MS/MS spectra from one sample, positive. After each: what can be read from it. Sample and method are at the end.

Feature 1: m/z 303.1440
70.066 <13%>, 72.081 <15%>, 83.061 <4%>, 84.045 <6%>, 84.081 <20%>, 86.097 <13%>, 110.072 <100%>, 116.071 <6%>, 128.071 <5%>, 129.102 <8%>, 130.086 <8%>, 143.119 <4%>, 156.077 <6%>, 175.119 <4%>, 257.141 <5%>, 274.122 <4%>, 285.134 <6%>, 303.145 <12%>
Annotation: Likely formula C15H18N4O3 ([M+H]+, ion C15H19N4O3+). Likely class: Carboxylic acids and derivatives. Elutes at 0.5 min.
Peak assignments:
70.066 C4H8N+
72.081 C4H10N+
84.045 C4H6NO+
84.081 C5H10N+
86.097 C5H12N+
110.072 C5H8N3+
116.071 C5H10NO2+
128.071 C6H10NO2+
129.102 C6H13N2O+
130.086 C6H12NO2+
156.077 C6H10N3O2+
257.141 C14H17N4O+ (loss of CH2O2)
285.134 C15H17N4O2+ (loss of H2O)
303.145 C15H19N4O3+ (precursor)
Chance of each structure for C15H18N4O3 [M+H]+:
Histidinyl-Phenylalanine, NC(Cc1cnc[nH]1)C(=O)NC(Cc1ccccc1)C(=O)O: 0.16
Phe-his, NC(Cc1ccccc1)C(=O)NC(Cc1cnc[nH]1)C(=O)O: 0.06
none of these: 0.78

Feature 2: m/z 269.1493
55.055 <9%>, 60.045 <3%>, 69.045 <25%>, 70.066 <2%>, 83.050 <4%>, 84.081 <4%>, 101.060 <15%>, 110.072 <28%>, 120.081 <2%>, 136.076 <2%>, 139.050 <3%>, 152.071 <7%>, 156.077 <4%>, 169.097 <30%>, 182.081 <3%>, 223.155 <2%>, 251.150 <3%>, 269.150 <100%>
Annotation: Ion formula probably C13H21N2O4+. Another ion of the same compound would help confirm this. Elutes at 0.5 min.
Peak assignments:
55.055 C4H7+
60.045 C2H6NO+
69.045 C3H5N2+
70.066 C4H8N+
83.050 C5H7O+
84.081 C5H10N+
101.060 C5H9O2+
120.081 C8H10N+
136.076 C8H10NO+
139.050 C6H7N2O2+
152.071 C8H10NO2+
169.097 C8H13N2O2+
182.081 C9H12NO3+ (loss of C4H9NO)
269.150 C13H21N2O4+ (precursor)

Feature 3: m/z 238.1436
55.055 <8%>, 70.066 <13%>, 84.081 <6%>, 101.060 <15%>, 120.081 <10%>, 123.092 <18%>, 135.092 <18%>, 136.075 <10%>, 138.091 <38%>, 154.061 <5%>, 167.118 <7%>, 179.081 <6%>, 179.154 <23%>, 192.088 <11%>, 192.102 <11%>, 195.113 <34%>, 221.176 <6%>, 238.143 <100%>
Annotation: The ion is C13H20NO3+. A better scan would help confirm this. Elutes at 0.5 min.

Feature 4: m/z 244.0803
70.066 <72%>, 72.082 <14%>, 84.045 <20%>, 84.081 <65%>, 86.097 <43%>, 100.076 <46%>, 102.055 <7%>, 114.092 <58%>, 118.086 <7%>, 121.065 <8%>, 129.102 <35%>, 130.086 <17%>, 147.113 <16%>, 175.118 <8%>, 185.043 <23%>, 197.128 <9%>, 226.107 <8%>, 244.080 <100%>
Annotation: Low-mass fragments fit 130.086 C6H12NO2+, 118.086 C5H12NO2+, 114.092 C6H12NO+, 102.055 C4H8NO2+, 100.076 C5H10NO+, 86.097 C5H12N+, 84.081 C5H10N+, 84.045 C4H6NO+. Possible markers: 86.097 (leucine or isoleucine immonium), 84.081 (lysine or pipecolate immonium), 84.045 (glutamate or glutamine fragment). Elutes at 0.5 min.

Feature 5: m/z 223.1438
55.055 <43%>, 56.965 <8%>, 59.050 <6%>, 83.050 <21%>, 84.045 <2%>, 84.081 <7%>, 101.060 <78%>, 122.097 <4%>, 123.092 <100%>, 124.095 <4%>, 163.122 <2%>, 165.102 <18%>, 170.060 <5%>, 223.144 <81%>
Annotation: Ion formula probably C12H19N2O2+. Elutes at 0.5 min.
Peak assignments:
55.055 C4H7+
59.050 C3H7O+
83.050 C5H7O+
84.081 C5H10N+
101.060 C5H9O2+
123.092 C7H11N2+
165.102 C9H13N2O+ (loss of C3H6O)
223.144 C12H19N2O2+ (precursor)

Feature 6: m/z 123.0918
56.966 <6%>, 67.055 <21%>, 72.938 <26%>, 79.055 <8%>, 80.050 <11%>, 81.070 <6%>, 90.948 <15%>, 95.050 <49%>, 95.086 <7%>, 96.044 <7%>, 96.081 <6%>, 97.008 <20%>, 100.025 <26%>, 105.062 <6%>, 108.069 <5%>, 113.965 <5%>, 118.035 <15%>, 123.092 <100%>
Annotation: Ion formula probably C7H11N2+. Possibly formed in the source. Elutes at 0.5 min.

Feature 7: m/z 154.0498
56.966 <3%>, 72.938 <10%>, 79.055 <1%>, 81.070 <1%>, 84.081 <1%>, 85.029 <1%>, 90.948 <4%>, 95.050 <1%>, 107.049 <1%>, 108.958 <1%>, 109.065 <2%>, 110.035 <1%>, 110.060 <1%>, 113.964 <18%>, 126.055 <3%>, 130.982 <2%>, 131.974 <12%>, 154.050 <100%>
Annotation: Likely inorganic or metal-containing ion. Elutes at 0.5 min.

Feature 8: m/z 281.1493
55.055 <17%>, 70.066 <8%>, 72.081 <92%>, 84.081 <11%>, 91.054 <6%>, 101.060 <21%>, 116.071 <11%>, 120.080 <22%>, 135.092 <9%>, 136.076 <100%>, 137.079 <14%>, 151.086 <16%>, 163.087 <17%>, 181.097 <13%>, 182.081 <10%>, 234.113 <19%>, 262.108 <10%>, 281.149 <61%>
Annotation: Tentatively Val-Tyr, CC(C)C(N)C(=O)NC(Cc1ccc(O)cc1)C(=O)O or a related isomer (C14H20N2O4, [M+H]+). Likely class: Carboxylic acids and derivatives. Elutes at 0.6 min.
Peak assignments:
55.055 C4H7+
70.066 C4H8N+
72.081 C4H10N+
84.081 C5H10N+
91.054 C7H7+
101.060 C5H9O2+
116.071 C5H10NO2+
120.080 C8H10N+
135.092 C8H11N2+
136.076 C8H10NO+
151.086 C8H11N2O+
163.087 C9H11N2O+
181.097 C9H13N2O2+
182.081 C9H12NO3+ (loss of C5H9NO)
234.113 C13H16NO3+ (loss of CH5NO)
281.149 C14H21N2O4+ (precursor)
Chance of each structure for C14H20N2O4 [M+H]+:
Val-Tyr, CC(C)C(N)C(=O)NC(Cc1ccc(O)cc1)C(=O)O: 0.54
none of these: 0.46

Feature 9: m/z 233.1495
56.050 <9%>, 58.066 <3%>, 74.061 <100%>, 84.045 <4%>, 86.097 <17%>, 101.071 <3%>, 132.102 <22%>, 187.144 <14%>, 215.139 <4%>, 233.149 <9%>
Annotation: Likely formula C10H20N2O4 ([M+H]+, ion C10H21N2O4+). Likely class: Carboxylic acids and derivatives. Elutes at 0.6 min.
Peak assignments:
56.050 C3H6N+
74.061 C3H8NO+
86.097 C5H12N+
132.102 C6H14NO2+
187.144 C9H19N2O2+ (loss of CH2O2)
215.139 C10H19N2O3+ (loss of H2O)
233.149 C10H21N2O4+ (precursor)
Chance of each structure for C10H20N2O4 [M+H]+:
Threonylleucine, CC(C)CC(NC(=O)C(N)C(C)O)C(=O)O: 0.30
Thr-Ile, CCC(C)C(NC(=O)C(N)C(C)O)C(=O)O: 0.10
none of these: 0.60

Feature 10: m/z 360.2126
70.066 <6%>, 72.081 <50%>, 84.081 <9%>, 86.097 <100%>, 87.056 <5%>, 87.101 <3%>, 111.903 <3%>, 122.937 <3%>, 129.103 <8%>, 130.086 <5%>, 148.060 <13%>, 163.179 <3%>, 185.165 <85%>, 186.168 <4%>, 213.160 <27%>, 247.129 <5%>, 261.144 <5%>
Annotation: Tentatively Ile-Val-Glu, CCC(C)C(N)C(=O)NC(C(=O)NC(CCC(=O)O)C(=O)O)C(C)C or a related isomer (C16H29N3O6, [M+H]+). Likely class: Polypeptides. Elutes at 0.6 min.
Peak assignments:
70.066 C4H8N+
72.081 C4H10N+
84.081 C5H10N+
86.097 C5H12N+
87.056 C3H7N2O+
129.103 C6H13N2O+
130.086 C6H12NO2+
148.060 C5H10NO4+
185.165 C10H21N2O+
213.160 C11H21N2O2+
247.129 C10H19N2O5+
261.144 C11H21N2O5+ (loss of C5H9NO)
Chance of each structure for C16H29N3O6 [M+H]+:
Leu-Val-Glu, CC(C)CC(N)C(=O)NC(C(=O)NC(CCC(=O)O)C(=O)O)C(C)C: 0.18
Ile-Val-Glu, CCC(C)C(N)C(=O)NC(C(=O)NC(CCC(=O)O)C(=O)O)C(C)C: 0.09
Val-Leu-Glu, CC(C)CC(NC(=O)C(N)C(C)C)C(=O)NC(CCC(=O)O)C(=O)O: 0.04
none of these: 0.69

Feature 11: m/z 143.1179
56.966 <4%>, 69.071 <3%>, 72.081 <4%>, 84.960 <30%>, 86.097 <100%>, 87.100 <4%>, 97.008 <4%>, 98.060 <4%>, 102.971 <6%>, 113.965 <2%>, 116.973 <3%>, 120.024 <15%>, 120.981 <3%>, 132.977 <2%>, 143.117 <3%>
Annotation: Likely formula C7H14N2O ([M+H]+, ion C7H15N2O+). Elutes at 0.6 min.
Peak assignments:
86.097 C5H12N+ (loss of C2H3NO)
143.117 C7H15N2O+ (precursor)

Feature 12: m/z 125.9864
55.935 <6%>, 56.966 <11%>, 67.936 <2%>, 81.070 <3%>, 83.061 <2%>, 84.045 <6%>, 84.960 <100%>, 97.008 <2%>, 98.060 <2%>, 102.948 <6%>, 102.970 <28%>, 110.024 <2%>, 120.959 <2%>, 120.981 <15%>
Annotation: Reads as calcium adduct ion (CaC3H4NO2+). Elutes at 0.6 min.

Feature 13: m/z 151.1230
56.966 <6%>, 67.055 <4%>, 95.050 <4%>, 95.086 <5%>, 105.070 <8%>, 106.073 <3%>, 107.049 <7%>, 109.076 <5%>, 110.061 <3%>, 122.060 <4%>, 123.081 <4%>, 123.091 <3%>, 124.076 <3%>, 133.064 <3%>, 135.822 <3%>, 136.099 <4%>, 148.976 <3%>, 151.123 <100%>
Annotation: The ion is C9H15N2+. Elutes at 0.6 min.

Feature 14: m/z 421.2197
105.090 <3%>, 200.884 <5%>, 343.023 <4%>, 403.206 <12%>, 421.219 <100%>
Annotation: Ion formula probably C21H34NaO7+. A better scan would help confirm this. Elutes at 0.6 min.

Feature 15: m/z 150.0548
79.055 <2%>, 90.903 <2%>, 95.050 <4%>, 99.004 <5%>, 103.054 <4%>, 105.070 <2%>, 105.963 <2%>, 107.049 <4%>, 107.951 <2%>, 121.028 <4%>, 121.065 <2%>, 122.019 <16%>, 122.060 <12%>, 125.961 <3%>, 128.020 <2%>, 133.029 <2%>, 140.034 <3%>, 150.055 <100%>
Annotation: The ion is C8H8NO2+. Elutes at 0.6 min.

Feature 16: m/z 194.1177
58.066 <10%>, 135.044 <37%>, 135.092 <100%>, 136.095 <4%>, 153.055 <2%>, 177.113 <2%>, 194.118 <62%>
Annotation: Ion formula probably C11H16NO2+. Elutes at 0.6 min.

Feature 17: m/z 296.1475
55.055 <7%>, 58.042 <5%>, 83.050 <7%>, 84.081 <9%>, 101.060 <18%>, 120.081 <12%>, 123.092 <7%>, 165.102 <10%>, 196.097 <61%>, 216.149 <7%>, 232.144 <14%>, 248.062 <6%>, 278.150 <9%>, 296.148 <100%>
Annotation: Low-mass fragments fit 165.102 C9H13N2O+, 123.092 C7H11N2+, 120.081 C8H10N+, 101.060 C5H9O2+, 84.081 C5H10N+, 83.050 C5H7O+. Possible markers: 120.081 (phenylalanine immonium). Elutes at 0.7 min.

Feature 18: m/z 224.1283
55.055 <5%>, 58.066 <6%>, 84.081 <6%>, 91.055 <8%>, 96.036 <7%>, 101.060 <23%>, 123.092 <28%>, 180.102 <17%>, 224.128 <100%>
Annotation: Ion formula probably C12H18NO3+. A better scan would help confirm this. Elutes at 0.7 min.
Peak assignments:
55.055 C4H7+
58.066 C3H8N+
84.081 C5H10N+
91.055 C7H7+
101.060 C5H9O2+
180.102 C10H14NO2+ (loss of C2H4O)
224.128 C12H18NO3+ (precursor)

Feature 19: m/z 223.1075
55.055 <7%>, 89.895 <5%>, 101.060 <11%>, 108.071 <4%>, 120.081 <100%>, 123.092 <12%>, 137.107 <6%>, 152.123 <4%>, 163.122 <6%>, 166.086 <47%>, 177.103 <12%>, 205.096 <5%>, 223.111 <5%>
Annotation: Likely Glycyl-phenylalanine, NCC(=O)NC(Cc1ccccc1)C(=O)O or a close isomer (C11H14N2O3, [M+H]+). Likely class: Carboxylic acids and derivatives. Elutes at 0.8 min.
Peak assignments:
55.055 C4H7+
101.060 C5H9O2+
120.081 C8H10N+
123.092 C7H11N2+
137.107 C8H13N2+ (loss of C3H2O3)
166.086 C9H12NO2+ (loss of C2H3NO)
177.103 C10H13N2O+ (loss of CH2O2)
223.111 C11H15N2O3+ (precursor)
Chance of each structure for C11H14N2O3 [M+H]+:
Glycyl-phenylalanine, NCC(=O)NC(Cc1ccccc1)C(=O)O: 0.90
none of these: 0.10

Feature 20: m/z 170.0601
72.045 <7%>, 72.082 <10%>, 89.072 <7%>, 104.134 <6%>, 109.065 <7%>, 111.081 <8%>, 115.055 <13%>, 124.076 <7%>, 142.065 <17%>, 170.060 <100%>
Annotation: The ion is C11H8NO+. Elutes at 0.8 min.

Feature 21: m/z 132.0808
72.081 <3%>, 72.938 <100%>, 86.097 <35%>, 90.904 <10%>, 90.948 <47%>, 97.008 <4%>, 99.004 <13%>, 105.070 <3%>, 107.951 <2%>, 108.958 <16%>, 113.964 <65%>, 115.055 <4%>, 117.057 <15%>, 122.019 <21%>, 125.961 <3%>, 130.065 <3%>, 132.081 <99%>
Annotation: Ion formula probably C9H10N+. Much of the strong signal is not assigned to this ion. Elutes at 0.8 min.

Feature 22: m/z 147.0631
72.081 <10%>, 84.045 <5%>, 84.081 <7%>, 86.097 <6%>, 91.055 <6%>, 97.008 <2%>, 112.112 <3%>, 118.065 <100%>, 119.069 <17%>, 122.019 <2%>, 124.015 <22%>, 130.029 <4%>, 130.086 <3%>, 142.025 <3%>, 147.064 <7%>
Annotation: Unassigned. Elutes at 0.9 min.

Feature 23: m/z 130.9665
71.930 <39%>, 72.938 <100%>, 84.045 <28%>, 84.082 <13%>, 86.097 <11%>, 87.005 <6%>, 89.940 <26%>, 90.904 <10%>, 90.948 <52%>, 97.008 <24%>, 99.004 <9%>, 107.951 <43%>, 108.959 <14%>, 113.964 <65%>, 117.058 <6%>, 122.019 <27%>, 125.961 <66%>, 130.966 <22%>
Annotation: Likely inorganic or metal-containing ion. Elutes at 0.9 min.

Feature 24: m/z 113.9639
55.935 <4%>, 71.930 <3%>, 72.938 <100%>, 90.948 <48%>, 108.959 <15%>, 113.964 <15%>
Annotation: Reads as iron adduct ion (FeC2H4NO+). Elutes at 0.9 min.

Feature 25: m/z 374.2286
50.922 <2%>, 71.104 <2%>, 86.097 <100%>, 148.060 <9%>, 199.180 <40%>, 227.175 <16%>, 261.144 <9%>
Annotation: Tentatively Ile-Ile-Glu, CCC(C)C(N)C(=O)NC(C(=O)NC(CCC(=O)O)C(=O)O)C(C)CC or a related isomer (C17H31N3O6, [M+H]+). Elutes at 1.0 min.
Peak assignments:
86.097 C5H12N+
148.060 C5H10NO4+
199.180 C11H23N2O+
227.175 C12H23N2O2+
261.144 C11H21N2O5+
Chance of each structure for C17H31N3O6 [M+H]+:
Ile-Ile-Glu, CCC(C)C(N)C(=O)NC(C(=O)NC(CCC(=O)O)C(=O)O)C(C)CC: 0.16
Leu-Leu-Glu, CC(C)CC(N)C(=O)NC(CC(C)C)C(=O)NC(CCC(=O)O)C(=O)O: 0.10
Ile-Leu-Glu, CCC(C)C(N)C(=O)NC(CC(C)C)C(=O)NC(CCC(=O)O)C(=O)O: 0.07
Leu-Ile-Glu, CCC(C)C(NC(=O)C(N)CC(C)C)C(=O)NC(CCC(=O)O)C(=O)O: 0.05
none of these: 0.62

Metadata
Organism or sample type: Rattus norvegicus
Acquired on: Q Exactive
Latitude and longitude as deposited: 42.06 N, 87.67 W
Material: feces
Time: time point 2
Extract: methanol-water methanol-water (1:1)
Strain: Sprague Dawley
Treatment: control diet
Method: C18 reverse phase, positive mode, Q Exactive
Project: ONR Primary - Stool and Plasma
